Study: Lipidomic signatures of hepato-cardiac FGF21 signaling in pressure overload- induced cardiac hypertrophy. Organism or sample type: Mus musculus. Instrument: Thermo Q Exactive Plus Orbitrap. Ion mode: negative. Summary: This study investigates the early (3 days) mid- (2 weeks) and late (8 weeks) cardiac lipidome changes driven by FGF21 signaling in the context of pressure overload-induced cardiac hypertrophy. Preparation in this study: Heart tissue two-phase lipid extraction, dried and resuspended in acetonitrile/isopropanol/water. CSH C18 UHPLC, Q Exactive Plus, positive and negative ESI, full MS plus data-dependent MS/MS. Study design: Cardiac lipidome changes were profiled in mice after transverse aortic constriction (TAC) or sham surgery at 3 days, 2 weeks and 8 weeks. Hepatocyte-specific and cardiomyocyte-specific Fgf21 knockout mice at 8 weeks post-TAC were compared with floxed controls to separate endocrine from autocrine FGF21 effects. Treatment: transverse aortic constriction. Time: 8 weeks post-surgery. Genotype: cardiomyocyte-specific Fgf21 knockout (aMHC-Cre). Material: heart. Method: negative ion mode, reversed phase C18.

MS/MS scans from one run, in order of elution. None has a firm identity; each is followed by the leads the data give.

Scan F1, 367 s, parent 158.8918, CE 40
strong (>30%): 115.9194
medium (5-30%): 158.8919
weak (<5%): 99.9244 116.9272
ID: Likely inorganic or metal-containing ion. Confidence 0.80. The spectrum may be mixed.

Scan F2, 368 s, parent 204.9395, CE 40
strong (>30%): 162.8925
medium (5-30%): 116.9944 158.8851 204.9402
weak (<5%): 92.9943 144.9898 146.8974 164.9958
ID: Likely inorganic or metal-containing ion. Confidence 0.80.

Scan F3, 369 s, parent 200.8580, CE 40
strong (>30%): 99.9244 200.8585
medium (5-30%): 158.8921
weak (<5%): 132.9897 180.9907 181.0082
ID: Likely inorganic or metal-containing ion. Confidence 0.80.

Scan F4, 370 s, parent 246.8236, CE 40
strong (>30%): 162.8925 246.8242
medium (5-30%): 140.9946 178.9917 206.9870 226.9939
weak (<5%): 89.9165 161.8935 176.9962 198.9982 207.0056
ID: Likely inorganic or metal-containing ion. Confidence 0.80.

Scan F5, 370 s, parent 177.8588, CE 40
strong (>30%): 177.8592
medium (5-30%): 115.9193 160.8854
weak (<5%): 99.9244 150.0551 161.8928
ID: Likely inorganic or metal-containing ion. Confidence 0.80.

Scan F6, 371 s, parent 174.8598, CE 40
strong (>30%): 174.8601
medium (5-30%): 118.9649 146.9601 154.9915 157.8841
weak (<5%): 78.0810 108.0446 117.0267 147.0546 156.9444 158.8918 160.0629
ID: Likely inorganic or metal-containing ion. Confidence 0.80.

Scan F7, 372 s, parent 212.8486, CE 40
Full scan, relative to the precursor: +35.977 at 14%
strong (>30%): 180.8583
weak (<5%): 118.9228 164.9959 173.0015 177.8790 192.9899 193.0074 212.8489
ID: Likely inorganic or metal-containing ion. Confidence 0.80.

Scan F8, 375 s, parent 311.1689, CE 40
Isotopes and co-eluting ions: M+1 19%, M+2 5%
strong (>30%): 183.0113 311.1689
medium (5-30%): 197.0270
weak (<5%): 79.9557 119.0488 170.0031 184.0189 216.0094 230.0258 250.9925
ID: Tentative composition C17H27O3S-. The call may need more than this one scan. Confidence 0.83.
Possible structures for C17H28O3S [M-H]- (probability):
  9% 4-undecan-3-ylbenzenesulfonic acid, CCCCCCCCC(CC)c1ccc(S(=O)(=O)O)cc1
  8% 4-undecan-6-ylbenzenesulfonic acid, CCCCCC(CCCCC)c1ccc(S(=O)(=O)O)cc1
  5% C11-LAS, CCCCCCC(CCCC)c1ccc(S(=O)(=O)O)cc1
  5% 4-undecan-2-ylbenzenesulfonic acid, CCCCCCCCCC(C)c1ccc(S(=O)(=O)O)cc1
  73% not listed
Annotated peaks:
  183.0113 C8H7O3S-
  197.0270 C9H9O3S-
  311.1689 C17H27O3S- (precursor)

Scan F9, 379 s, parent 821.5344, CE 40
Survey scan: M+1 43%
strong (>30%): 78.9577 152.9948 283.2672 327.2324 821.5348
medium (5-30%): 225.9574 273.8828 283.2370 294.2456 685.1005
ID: Composition C46H78O10P-; not identified further. A better scan would help confirm this.

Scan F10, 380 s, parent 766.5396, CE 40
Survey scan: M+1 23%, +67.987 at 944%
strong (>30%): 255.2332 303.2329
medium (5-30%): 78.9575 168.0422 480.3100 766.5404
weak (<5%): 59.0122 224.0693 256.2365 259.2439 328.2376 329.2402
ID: Tentatively CCC=CCC=CCC=CCC=CCCCCCCC(=O)OCC(COP(=O)(O)OCCN(C)C)OC(=O)CCCCCCCCCCCCCCC or a related isomer (C43H78NO8P, [M-H]-). Class: Glycerophospholipids. Confidence 0.53.
Possible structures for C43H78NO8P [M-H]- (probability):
  17% CCCCCC=CCC=CCC=CCC=CCCCC(=O)OC(COC(=O)CCCCCCCCCCCCCCC)COP(=O)(O)OCCN(C)C
  6% CCC=CCC=CCC=CCC=CCCCCCCC(=O)OCC(COP(=O)(O)OCCN(C)C)OC(=O)CCCCCCCCCCCCCCC
  77% not listed
Annotated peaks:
  168.0422 C4H11NO4P-
  255.2332 C16H31O2-
  303.2329 C20H31O2-
  480.3100 C23H47NO7P-
  766.5404 C43H77NO8P- (precursor)

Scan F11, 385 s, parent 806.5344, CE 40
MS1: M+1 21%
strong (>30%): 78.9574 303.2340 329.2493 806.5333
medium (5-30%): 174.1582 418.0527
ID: Tentatively the lipid PS O-39:6 (C45H78NO9P, [M-H]-).

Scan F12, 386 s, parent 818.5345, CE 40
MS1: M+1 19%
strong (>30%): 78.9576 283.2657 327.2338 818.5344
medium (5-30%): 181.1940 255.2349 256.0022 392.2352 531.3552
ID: Likely the lipid PE O-40:8 (C45H76NO7P, [M+HCOO]-). This ion alone may not settle the call. Confidence 0.82.
Annotated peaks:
  256.0022 C9H7NO6P-
  392.2352 C22H35NO3P-
  818.5344 C46H77NO9P- (precursor)

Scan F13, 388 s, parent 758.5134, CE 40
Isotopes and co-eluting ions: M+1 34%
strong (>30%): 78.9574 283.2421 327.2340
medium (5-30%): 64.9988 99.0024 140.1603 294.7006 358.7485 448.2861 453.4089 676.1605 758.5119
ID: Tentative composition C44H73NO7P-. This ion alone may not settle the call.

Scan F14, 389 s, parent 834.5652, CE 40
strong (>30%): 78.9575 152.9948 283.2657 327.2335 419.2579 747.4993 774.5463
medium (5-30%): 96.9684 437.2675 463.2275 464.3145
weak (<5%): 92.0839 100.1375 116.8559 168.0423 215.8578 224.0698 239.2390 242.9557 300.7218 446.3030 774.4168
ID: Composition C47H81NO9P-; not identified further. Class: Glycerophospholipids. Confidence 0.95. The spectrum may be mixed.
Annotated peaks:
  152.9948 C3H6O5P-
  327.2335 C22H31O2-
  419.2579 C28H35O3-
  437.2675 C21H42O7P-
  464.3145 C23H47NO6P-
  747.4993 C46H70NO5P-•

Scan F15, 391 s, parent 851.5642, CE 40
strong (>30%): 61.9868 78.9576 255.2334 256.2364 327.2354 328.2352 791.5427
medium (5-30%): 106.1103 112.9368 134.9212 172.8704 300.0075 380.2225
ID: Composition C47H81NO10P-; not identified further. What was isolated is the M+1 isotope of that ion.

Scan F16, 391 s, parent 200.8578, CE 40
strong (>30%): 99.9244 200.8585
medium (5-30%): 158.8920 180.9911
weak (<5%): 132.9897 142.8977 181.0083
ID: Likely inorganic or metal-containing ion. Confidence 0.80.

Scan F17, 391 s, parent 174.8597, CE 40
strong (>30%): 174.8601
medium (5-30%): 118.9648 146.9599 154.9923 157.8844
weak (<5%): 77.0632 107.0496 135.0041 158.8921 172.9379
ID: Likely inorganic or metal-containing ion. Confidence 0.80.

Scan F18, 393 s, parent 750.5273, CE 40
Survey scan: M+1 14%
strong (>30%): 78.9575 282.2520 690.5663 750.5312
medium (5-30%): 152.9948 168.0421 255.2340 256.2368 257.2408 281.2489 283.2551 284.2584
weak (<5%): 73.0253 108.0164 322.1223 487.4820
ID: Tentative composition C39H77NO10P-. A better scan would help confirm this. Some main peaks are unassigned, so the spectrum may be mixed.

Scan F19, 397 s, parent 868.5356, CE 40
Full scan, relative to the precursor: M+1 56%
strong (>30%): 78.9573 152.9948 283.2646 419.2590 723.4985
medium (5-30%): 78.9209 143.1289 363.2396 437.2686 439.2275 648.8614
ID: Tentative composition C46H79NO12P-. Confidence 0.70.
Annotated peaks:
  152.9948 C3H6O5P-
  283.2646 C18H35O2-
  419.2590 C28H35O3-
  437.2686 C28H37O4-
  439.2275 C30H31O3-
  723.4985 C44H70NO5P-•
